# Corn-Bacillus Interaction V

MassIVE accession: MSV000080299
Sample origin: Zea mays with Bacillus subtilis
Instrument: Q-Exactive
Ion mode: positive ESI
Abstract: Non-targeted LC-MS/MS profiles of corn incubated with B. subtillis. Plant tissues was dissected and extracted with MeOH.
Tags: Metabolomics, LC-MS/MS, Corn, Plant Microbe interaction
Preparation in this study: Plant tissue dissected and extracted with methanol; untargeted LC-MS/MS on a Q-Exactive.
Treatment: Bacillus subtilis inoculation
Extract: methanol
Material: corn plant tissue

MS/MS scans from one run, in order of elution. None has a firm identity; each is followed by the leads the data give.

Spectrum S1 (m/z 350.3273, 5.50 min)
151.0966 : 1000 C6H15O4+; 89.0598 : 849; 85.1013 : 382 C6H13+; 133.0860 : 254; 333.3001 : 204 C19H41O4+ (loss of NH3);
152.0999 : 87; 107.0703 : 54 C4H11O3+; 311.2560 : 47; 334.3025 : 42; 99.1168 : 35;
239.0885 : 35; 90.0631 : 34; 86.1048 : 26; 304.2606 : 22
-> [M+NH4]+ of C19H40O4; a weak lead is 2-[2-(2-tridecoxyethoxy)ethoxy]ethanol, CCCCCCCCCCCCCOCCOCCOCCO or something close to it. Likely class: Organooxygen compounds. (p = 0.57).
Possible structures for C19H40O4 [M+NH4]+ (probability): 2-[2-(2-tridecoxyethoxy)ethoxy]ethanol, CCCCCCCCCCCCCOCCOCCOCCO, p=0.57; not listed, p=0.43

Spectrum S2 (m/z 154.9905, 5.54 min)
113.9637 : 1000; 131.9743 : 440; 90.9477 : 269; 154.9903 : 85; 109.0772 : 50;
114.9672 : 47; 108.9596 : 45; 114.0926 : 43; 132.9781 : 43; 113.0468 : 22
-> Likely inorganic or metal-containing ion. (p = 0.80)

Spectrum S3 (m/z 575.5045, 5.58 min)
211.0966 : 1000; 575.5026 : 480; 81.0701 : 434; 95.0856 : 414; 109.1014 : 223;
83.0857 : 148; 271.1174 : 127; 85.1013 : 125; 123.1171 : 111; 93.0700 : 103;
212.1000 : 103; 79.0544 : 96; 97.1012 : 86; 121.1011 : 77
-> No confident match or formula.

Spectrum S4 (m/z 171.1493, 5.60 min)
171.1493 : 1000 C9H19N2O+ (precursor); 89.0710 : 752 C3H9N2O+ (loss of C6H10); 83.0857 : 112 C6H11+ (loss of C3H8N2O); 149.9404 : 102; 100.1123 : 67 C6H14N+ (loss of C3H5NO);
131.9310 : 33; 130.0628 : 33; 90.0753 : 32; 90.9040 : 23; 129.9884 : 17
-> Ion C9H19N2O+, likely [M+H]+ of C9H18N2O; structure open. (p = 0.89).
Possible structures for C9H18N2O [M+H]+ (probability): 1-Cyclohexyl-3-ethylurea, CCNC(=O)NC1CCCCC1, p=0.12; not listed, p=0.88

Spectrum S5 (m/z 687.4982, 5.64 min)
575.5036 : 1000 C37H67O4+; 95.0857 : 541 C7H11+; 81.0701 : 516 C6H9+; 89.0598 : 448; 576.5067 : 420;
117.0911 : 389 C6H13O2+; 102.0676 : 319; 133.0859 : 316; 124.0807 : 267; 109.1012 : 251 C8H13+;
80.0547 : 238; 168.1070 : 208; 85.1014 : 206 C6H13+; 87.0442 : 194 C4H7O2+
-> Ion C38H72O8P+, likely [M+H]+ of C38H71O8P; structure open. Likely class: Glycerophospholipids. (p = 0.84).
Possible structures for C38H71O8P [M+H]+ (probability): CCCCCC=CCC=CCCCCCCCC(=O)OC(COC(=O)CCCCCCCCCCCCCCC)COP(=O)(O)OC, p=0.21; CCCCCCCC=CCCCCCCCC(=O)OCC(COP(=O)(O)OC)OC(=O)CCCCCCCC=CCCCCCCC, p=0.05; not listed, p=0.74

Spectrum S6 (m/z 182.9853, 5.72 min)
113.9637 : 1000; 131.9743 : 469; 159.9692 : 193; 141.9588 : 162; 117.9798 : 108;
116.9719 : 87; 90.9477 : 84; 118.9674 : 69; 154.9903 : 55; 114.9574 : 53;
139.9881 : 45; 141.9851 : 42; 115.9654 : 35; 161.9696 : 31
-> Likely inorganic or metal-containing ion. (p = 0.80)

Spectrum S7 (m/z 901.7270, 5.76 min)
901.7262 : 1000 C57H98NaO6+ (precursor); 117.0911 : 327 C6H13O2+; 81.0701 : 289 C6H9+; 621.4868 : 270; 95.0856 : 248 C7H11+;
102.0676 : 223; 133.0860 : 200; 124.0809 : 199; 89.0598 : 193; 146.0939 : 175;
87.0442 : 166 C4H7O2+; 168.1091 : 162; 603.5349 : 152; 622.4903 : 148 C39H67NaO4+•
-> Tentative composition C57H98NaO6+.

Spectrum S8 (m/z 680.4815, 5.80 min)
495.2658 : 1000 C30H40O4P+; 439.2031 : 580 C26H32O4P+; 551.3283 : 470 C34H48O4P+; 607.3911 : 444 C38H56O4P+ (loss of C4H11N); 496.2692 : 377;
383.1407 : 328 C22H24O4P+; 663.4538 : 251 C42H64O4P+ (loss of NH3); 608.3947 : 244 C38H57O4P+•; 552.3317 : 224; 440.2068 : 199;
664.4565 : 166; 327.0775 : 145 C18H16O4P+; 384.1447 : 88; 102.0675 : 61
-> [M+NH4]+ of C42H63O4P, probably Tris(2,4-di-tert-butylphenyl)phosphate, CC(C)(C)c1ccc(OP(=O)(Oc2ccc(C(C)(C)C)cc2C(C)(C)C)Oc2ccc(C(C)(C)C)cc2C(C)(C)C)c(C(C)(C)C)c1. Likely class: Organic phosphoric acids and derivatives. (p = 0.84).
Possible structures for C42H63O4P [M+NH4]+ (probability): Tris(2,4-di-tert-butylphenyl)phosphate, CC(C)(C)c1ccc(OP(=O)(Oc2ccc(C(C)(C)C)cc2C(C)(C)C)Oc2ccc(C(C)(C)C)cc2C(C)(C)C)c(C(C)(C)C)c1, p=0.84; not listed, p=0.16

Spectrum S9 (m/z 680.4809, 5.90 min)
495.2656 : 1000 C30H40O4P+; 439.2030 : 729 C26H32O4P+; 383.1406 : 472 C22H24O4P+; 551.3282 : 414 C34H48O4P+; 607.3910 : 394 C38H56O4P+ (loss of C4H11N);
496.2688 : 376; 440.2065 : 229; 663.4534 : 227 C42H64O4P+ (loss of NH3); 608.3943 : 204; 552.3312 : 187;
327.0775 : 185 C18H16O4P+; 384.1439 : 128; 664.4570 : 124 C42H65O4P+•; 497.2717 : 45
-> [M+NH4]+ of C42H63O4P, probably Tris(2,4-di-tert-butylphenyl)phosphate, CC(C)(C)c1ccc(OP(=O)(Oc2ccc(C(C)(C)C)cc2C(C)(C)C)Oc2ccc(C(C)(C)C)cc2C(C)(C)C)c(C(C)(C)C)c1. Likely class: Organic phosphoric acids and derivatives. (p = 0.85).
Possible structures for C42H63O4P [M+NH4]+ (probability): Tris(2,4-di-tert-butylphenyl)phosphate, CC(C)(C)c1ccc(OP(=O)(Oc2ccc(C(C)(C)C)cc2C(C)(C)C)Oc2ccc(C(C)(C)C)cc2C(C)(C)C)c(C(C)(C)C)c1, p=0.85; not listed, p=0.15

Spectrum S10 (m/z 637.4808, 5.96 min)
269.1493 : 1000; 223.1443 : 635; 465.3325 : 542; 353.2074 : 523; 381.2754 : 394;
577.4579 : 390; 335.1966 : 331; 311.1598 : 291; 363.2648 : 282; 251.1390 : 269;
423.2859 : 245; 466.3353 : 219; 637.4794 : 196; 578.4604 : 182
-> Losses from the precursor: C2H4O2 to 577.4579.

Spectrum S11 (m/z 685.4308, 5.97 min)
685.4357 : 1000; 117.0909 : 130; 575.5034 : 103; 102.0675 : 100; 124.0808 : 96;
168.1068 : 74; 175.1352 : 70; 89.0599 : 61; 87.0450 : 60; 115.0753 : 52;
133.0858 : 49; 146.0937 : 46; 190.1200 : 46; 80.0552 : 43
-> Tentative composition C42H63NaO4P+. This ion alone may not settle the call.

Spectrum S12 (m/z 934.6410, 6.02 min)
415.1752 : 1000 C23H27O7+; 163.1118 : 693 C11H15O+; 471.2375 : 627 C27H35O7+; 219.1745 : 622 C15H23O+; 527.3001 : 603 C31H43O7+;
107.0491 : 370 C7H7O+ hydroxybenzyl; 83.0493 : 341 C5H7O+; 149.0598 : 256 C9H9O2+; 416.1786 : 240; 472.2408 : 205;
528.3034 : 196; 563.2274 : 194; 581.2385 : 188 C32H37O10+; 619.2903 : 153
-> [M+NH4]+ of C56H84O10, probably CC(C)(C)c1cc(CCC(=O)OCC(CO)(COC(=O)CCc2cc(C(C)(C)C)c(O)c(C(C)(C)C)c2)COC(=O)CCc2cc(C(C)(C)C)c(O)c(C(C)(C)C)c2)cc(C(C)(C)C)c1O. (p = 0.75).
Possible structures for C56H84O10 [M+NH4]+ (probability): CC(C)(C)c1cc(CCC(=O)OCC(CO)(COC(=O)CCc2cc(C(C)(C)C)c(O)c(C(C)(C)C)c2)COC(=O)CCc2cc(C(C)(C)C)c(O)c(C(C)(C)C)c2)cc(C(C)(C)C)c1O, p=0.75; not listed, p=0.25

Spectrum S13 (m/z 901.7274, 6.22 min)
901.7256 : 1000 C57H98NaO6+ (precursor); 81.0701 : 331 C6H9+; 95.0856 : 296 C7H11+; 621.4866 : 249; 117.0910 : 198 C6H13O2+;
102.0676 : 137; 89.0598 : 133; 599.5021 : 129; 622.4894 : 118; 109.1013 : 115 C8H13+;
93.0700 : 106 C7H9+; 603.5349 : 97; 87.0442 : 89 C4H7O2+; 124.0807 : 89
-> Tentative composition C57H98NaO6+.

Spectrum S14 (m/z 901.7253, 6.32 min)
901.7267 : 1000 C57H98NaO6+ (precursor); 81.0700 : 322 C6H9+; 95.0855 : 288 C7H11+; 621.4843 : 235; 109.1013 : 124 C8H13+;
117.0911 : 119 C6H13O2+; 93.0699 : 117 C7H9+; 599.5063 : 113 C39H67O4+; 622.4874 : 94; 89.0597 : 93;
102.0675 : 91; 121.1016 : 90 C9H13+; 79.0543 : 81 C6H7+; 87.0441 : 77 C4H7O2+
-> Tentative composition C57H98NaO6+.

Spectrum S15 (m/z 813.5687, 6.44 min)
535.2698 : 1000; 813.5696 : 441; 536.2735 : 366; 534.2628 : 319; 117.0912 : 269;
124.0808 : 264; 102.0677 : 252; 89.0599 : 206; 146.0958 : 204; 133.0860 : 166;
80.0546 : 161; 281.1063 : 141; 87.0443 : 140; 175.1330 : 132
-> No annotation.

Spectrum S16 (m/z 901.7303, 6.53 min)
901.7258 : 1000 C57H98NaO6+ (precursor); 81.0700 : 294 C6H9+; 621.4858 : 255; 95.0856 : 241 C7H11+; 622.4881 : 137;
599.5032 : 123; 603.5342 : 116; 109.1015 : 112 C8H13+; 117.0912 : 91 C6H13O2+; 93.0701 : 83 C7H9+;
102.0686 : 79; 79.0545 : 79 C6H7+; 123.1169 : 77 C9H15+; 89.0597 : 76
-> Tentative composition C57H98NaO6+.

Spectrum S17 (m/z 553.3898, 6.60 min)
313.1801 : 1000 C15H30NaO3S+; 553.3895 : 440 C30H58NaO5S+ (precursor); 314.1834 : 210; 263.1982 : 47 C15H28NaO2+; 315.1783 : 40
-> Ion C30H58NaO5S+, likely [M+Na]+ of C30H58O5S; structure open. (p = 0.71).
Possible structures for C30H58O5S [M+Na]+ (probability): Didodecyl 3,3'-sulphinylbispropionate, CCCCCCCCCCCCOC(=O)CC[S+]([O-])CCC(=O)OCCCCCCCCCCCC, p=0.37; not listed, p=0.63

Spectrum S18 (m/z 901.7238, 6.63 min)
901.7253 : 1000 C57H98NaO6+ (precursor); 621.4862 : 245; 95.0856 : 242 C7H11+; 81.0701 : 218 C6H9+; 603.5321 : 102;
622.4888 : 101; 117.0914 : 99 C6H13O2+; 599.5052 : 95; 109.1010 : 89 C8H13+; 121.1012 : 85 C9H13+;
93.0701 : 85 C7H9+; 102.0676 : 76; 89.0597 : 76; 83.0856 : 69 C6H11+
-> Tentative composition C57H98NaO6+.

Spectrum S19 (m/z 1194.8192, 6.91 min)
219.1745 : 1000 C15H23O+; 563.2278 : 626; 163.1118 : 385 C11H15O+; 619.2904 : 313; 675.3524 : 262 C40H51O9+;
564.2309 : 240; 731.4152 : 212 C44H59O9+; 107.0492 : 210 C7H7O+ hydroxybenzyl; 729.2910 : 177 C41H45O12+; 259.1690 : 173 C17H23O2+;
220.1779 : 159; 676.3557 : 139; 620.2950 : 127; 205.1227 : 119 C13H17O2+
-> [M+NH4]+ of C73H108O12, probably Antioxidant 1010, CC(C)(C)c1cc(CCC(=O)OCC(COC(=O)CCc2cc(C(C)(C)C)c(O)c(C(C)(C)C)c2)(COC(=O)CCc2cc(C(C)(C)C)c(O)c(C(C)(C)C)c2)COC(=O)CCc2cc(C(C)(C)C)c(O)c(C(C)(C)C)c2)cc(C(C)(C)C)c1O. (p = 0.83).
Possible structures for C73H108O12 [M+NH4]+ (probability): Antioxidant 1010, CC(C)(C)c1cc(CCC(=O)OCC(COC(=O)CCc2cc(C(C)(C)C)c(O)c(C(C)(C)C)c2)(COC(=O)CCc2cc(C(C)(C)C)c(O)c(C(C)(C)C)c2)COC(=O)CCc2cc(C(C)(C)C)c(O)c(C(C)(C)C)c2)cc(C(C)(C)C)c1O, p=0.83; not listed, p=0.17

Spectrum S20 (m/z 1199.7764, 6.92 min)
219.1746 : 1000 C15H23O+; 1199.7761 : 454 C73H108NaO12+ (precursor); 220.1778 : 185; 203.1466 : 89; 921.6056 : 28
-> [M+Na]+ of C73H108O12; best candidate, uncertain: Antioxidant 1010, CC(C)(C)c1cc(CCC(=O)OCC(COC(=O)CCc2cc(C(C)(C)C)c(O)c(C(C)(C)C)c2)(COC(=O)CCc2cc(C(C)(C)C)c(O)c(C(C)(C)C)c2)COC(=O)CCc2cc(C(C)(C)C)c(O)c(C(C)(C)C)c2)cc(C(C)(C)C)c1O. Likely class: Carboxylic acids and derivatives. This ion alone may not settle the call. (p = 0.63)

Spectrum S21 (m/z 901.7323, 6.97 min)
901.7262 : 1000 C59H97O6+ (precursor); 81.0701 : 267 C6H9+; 95.0857 : 235 C7H11+; 621.4869 : 221 C41H65O4+; 603.5345 : 184 C39H71O4+;
117.0911 : 154 C6H13O2+; 89.0599 : 118; 109.1011 : 117 C8H13+; 599.5055 : 109 C39H67O4+; 121.1012 : 99 C9H13+;
622.4960 : 98 C41H66O4+•; 79.0545 : 94 C6H7+; 93.0699 : 90 C7H9+; 124.0819 : 84
-> Tentative composition C59H97O6+. This scan alone may not settle the call. (p = 0.81)
